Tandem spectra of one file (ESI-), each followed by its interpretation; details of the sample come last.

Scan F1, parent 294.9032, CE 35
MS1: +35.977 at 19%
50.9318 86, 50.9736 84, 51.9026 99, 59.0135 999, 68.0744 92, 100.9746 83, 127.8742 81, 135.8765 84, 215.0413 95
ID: Probably not a sample metabolite as such: salt cluster ion, C4H6O8ClK2-. A better scan would help confirm this. Eluted at 8.7 min.

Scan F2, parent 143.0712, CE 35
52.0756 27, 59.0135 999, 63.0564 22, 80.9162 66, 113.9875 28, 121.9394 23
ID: Ion C7H11O3-, likely [M-H]- of C7H12O3; structure open. The spectrum may be mixed. Eluted at 8.7 min.
Assigned peaks: m/z 59.0135 C2H3O2- loss of C5H8O

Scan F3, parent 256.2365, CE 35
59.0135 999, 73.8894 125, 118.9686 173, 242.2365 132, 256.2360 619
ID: Ion C16H31O2-, likely [M-H]- of C16H32O2; structure open. The selected precursor is its M+1 isotope peak. Eluted at 8.7 min.

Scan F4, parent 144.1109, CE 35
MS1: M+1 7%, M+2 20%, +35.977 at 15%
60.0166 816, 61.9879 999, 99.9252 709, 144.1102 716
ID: Ion formula probably C8H15O2-. The selected precursor is its M+1 isotope peak. Eluted at 8.7 min.

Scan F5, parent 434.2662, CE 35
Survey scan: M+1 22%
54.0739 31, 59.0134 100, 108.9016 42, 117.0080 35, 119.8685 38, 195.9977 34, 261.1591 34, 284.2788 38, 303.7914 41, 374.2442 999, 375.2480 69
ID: Ion formula probably C23H36N3O5-. A better scan would help confirm this. Eluted at 8.7 min.
Assigned peaks: m/z 59.0134 C2H3O2- | m/z 374.2442 C21H32N3O3- loss of C2H4O2

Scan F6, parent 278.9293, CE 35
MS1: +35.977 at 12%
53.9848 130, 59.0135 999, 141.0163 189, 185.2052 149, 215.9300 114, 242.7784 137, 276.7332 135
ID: Probably not a sample metabolite as such: salt cluster ion, C4H6O8ClNaK-. A better scan would help confirm this. Eluted at 8.7 min.

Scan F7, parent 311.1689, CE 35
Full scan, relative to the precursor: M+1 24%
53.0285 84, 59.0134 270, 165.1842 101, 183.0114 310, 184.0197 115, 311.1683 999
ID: Ion C17H27O3S-, likely [M-H]- of C17H28O3S; structure open. Class: Benzene and substituted derivatives. A better scan would help confirm this. Eluted at 8.7 min.
Assigned peaks: m/z 59.0134 C2H3O2- | m/z 183.0114 C8H7O3S- | m/z 184.0197 C8H8O3S-• | m/z 311.1683 C17H27O3S- precursor
Possible structures for C17H28O3S [M-H]- (probability): 4-undecan-3-ylbenzenesulfonic acid, CCCCCCCCC(CC)c1ccc(S(=O)(=O)O)cc1: 5% | C11-LAS, CCCCCCC(CCCC)c1ccc(S(=O)(=O)O)cc1: 5% | 4-undecan-4-ylbenzenesulfonic acid, CCCCCCCC(CCC)c1ccc(S(=O)(=O)O)cc1 (in silico): 3% | 4-undecylbenzenesulfonic acid, CCCCCCCCCCCc1ccc(S(=O)(=O)O)cc1: 3% | not listed: 84%

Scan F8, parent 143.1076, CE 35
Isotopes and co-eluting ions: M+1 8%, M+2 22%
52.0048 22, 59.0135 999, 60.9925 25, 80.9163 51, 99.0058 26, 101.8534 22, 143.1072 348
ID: Ion C8H15O2-, likely [M-H]- of C8H16O2; structure open. Eluted at 8.7 min.
Assigned peaks: m/z 59.0135 C2H3O2- loss of C6H12 | m/z 143.1072 C8H15O2- precursor
Possible structures for C8H16O2 [M-H]- (probability): octanoate, CCCCCCCC(=O)O: 33% | Hexyl acetate, CCCCCCOC(C)=O: 4% | not listed: 63%

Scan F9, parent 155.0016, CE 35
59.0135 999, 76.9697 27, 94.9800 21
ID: Ion formula probably C3H7O5S-. The call may need more than this one scan. Eluted at 8.7 min.
Assigned peaks: m/z 59.0135 C2H3O2- loss of CH4O3S
Possible structures for C3H8O5S [M-H]- (probability): LLQ, O=S(=O)(O)CC(O)CO: 45% | 2,2-dihydroxypropane-1-sulfonic acid, CC(O)(O)CS(=O)(=O)O: 3% | not listed: 52%

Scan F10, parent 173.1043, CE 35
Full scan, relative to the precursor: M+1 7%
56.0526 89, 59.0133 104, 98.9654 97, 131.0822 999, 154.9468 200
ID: Tentatively Arginine, NC(N)=NCCCC(N)C(=O)O (C6H14N4O2, [M-H]-). Class: Carboxylic acids and derivatives. Eluted at 8.7 min.
Assigned peaks: m/z 59.0133 C2H3O2- | m/z 131.0822 C5H11N2O2- loss of CH2N2
Possible structures for C6H14N4O2 [M-H]- (probability): Arginine, NC(N)=NCCCC(N)C(=O)O: 65% | not listed: 35%

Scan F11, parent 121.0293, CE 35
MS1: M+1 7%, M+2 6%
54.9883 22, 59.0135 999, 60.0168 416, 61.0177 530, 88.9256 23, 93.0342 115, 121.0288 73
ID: Ion C7H5O2-, likely [M-H]- of C7H6O2; structure open. Eluted at 8.7 min.

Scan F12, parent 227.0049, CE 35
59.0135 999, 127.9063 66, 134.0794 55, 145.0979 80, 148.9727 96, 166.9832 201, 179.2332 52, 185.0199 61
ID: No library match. Formula candidates: C6H11O5S2- (score 0.25, explains 58%). The spectrum may be mixed. Eluted at 8.7 min.

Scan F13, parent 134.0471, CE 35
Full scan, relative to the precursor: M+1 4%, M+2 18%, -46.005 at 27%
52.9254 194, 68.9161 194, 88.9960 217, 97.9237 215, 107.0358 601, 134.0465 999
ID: Composition C5H4N5-; not identified further. A better scan would help confirm this. Eluted at 8.8 min.

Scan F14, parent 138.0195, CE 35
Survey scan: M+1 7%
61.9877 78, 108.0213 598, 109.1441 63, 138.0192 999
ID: Composition C6H4NO3-; not identified further. Eluted at 8.8 min.

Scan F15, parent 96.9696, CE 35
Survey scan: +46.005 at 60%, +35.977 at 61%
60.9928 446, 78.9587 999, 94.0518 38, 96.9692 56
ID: Ion formula probably CH2ClO3-. A better scan would help confirm this. Eluted at 8.8 min.
Assigned peaks: m/z 60.9928 CHO3- loss of HCl | m/z 78.9587 CClO2- loss of H2O | m/z 96.9692 CH2ClO3- precursor

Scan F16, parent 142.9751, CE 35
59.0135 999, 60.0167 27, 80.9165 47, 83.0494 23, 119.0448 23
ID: Ion formula probably C2H4ClO5-. This ion alone may not settle the call. The spectrum may be mixed. Eluted at 8.8 min.

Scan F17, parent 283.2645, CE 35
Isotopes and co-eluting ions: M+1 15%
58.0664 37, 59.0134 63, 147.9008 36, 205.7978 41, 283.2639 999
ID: Ion formula probably C18H35O2-. Eluted at 8.8 min.

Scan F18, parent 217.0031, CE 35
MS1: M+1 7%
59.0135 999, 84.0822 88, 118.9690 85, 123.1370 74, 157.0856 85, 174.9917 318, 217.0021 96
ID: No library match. No formula scored well. Precursor loses C2H2O to 174.9917. Eluted at 8.8 min.

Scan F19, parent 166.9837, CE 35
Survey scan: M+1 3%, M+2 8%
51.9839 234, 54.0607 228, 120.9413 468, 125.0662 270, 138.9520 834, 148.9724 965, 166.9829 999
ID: Reads as inorganic or metal-containing ion. A better scan would help confirm this. Eluted at 8.8 min.

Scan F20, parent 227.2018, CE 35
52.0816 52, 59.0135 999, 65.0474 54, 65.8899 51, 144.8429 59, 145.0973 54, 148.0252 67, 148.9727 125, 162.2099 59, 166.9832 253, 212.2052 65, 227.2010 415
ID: Ion C14H27O2-, likely [M-H]- of C14H28O2; structure open. A better scan would help confirm this. The spectrum may be mixed. Eluted at 8.8 min.
Assigned peaks: m/z 59.0135 C2H3O2- | m/z 227.2010 C14H27O2- precursor
Possible structures for C14H28O2 [M-H]- (probability): Dodecyl acetate, CCCCCCCCCCCCOC(C)=O: 22% | not listed: 78%

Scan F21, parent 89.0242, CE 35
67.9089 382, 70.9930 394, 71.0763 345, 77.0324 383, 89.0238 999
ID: Composition C3H5O3-; not identified further. A better scan would help confirm this. Some main peaks are unassigned, so the spectrum may be mixed. Eluted at 8.8 min.

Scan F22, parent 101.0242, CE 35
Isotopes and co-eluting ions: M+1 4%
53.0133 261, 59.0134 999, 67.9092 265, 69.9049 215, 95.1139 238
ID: Ion C4H5O3-, likely [M-H]- of C4H6O3; structure open. A better scan would help confirm this. Eluted at 8.8 min.
Assigned peaks: m/z 59.0134 C2H3O2- loss of C2H2O
Possible structures for C4H6O3 [M-H]- (probability): 3-hydroxybut-3-enoic Acid, C=C(O)CC(=O)O: 11% | not listed: 89%

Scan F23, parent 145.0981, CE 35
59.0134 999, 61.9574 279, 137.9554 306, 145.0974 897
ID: Ion formula probably C6H13N2O2-. Eluted at 8.8 min.
Assigned peaks: m/z 59.0134 C2H3O2- loss of C4H10N2 | m/z 145.0974 C6H13N2O2- precursor

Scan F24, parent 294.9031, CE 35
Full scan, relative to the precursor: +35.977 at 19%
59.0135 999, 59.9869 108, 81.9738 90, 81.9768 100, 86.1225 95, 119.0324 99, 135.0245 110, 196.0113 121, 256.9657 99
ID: Probably not a sample metabolite as such: salt cluster ion, C4H6O8ClK2-. A better scan would help confirm this. Eluted at 8.8 min.

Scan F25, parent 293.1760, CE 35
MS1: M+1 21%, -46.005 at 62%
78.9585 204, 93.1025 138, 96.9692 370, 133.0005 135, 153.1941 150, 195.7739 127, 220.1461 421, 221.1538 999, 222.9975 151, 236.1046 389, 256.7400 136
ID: Composition C17H25O4-; not identified further. A better scan would help confirm this. Eluted at 8.8 min.
Assigned peaks: m/z 220.1461 C14H20O2-• | m/z 221.1538 C14H21O2- loss of C3H4O2 | m/z 236.1046 C13H16O4-•

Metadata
Source: Vibrio cholerae
Mass spectrometer: Thermo Fusion Orbitrap
Study design: Vibrio cholerae wild type and mutants lacking (p)ppGpp synthesis/hydrolysis genes and/or dksA were profiled by untargeted metabolomics to understand increased beta-lactam sensitivity. Mutant metabolomes are compared with the wild type N16961 to find changes in cell wall and membrane metabolites.
Material: bacterial cells
Genotype: wild type
Strain: N16961 background
Method: hilic neg
Sample metadata: sample source: Bacterial origin
Dataset: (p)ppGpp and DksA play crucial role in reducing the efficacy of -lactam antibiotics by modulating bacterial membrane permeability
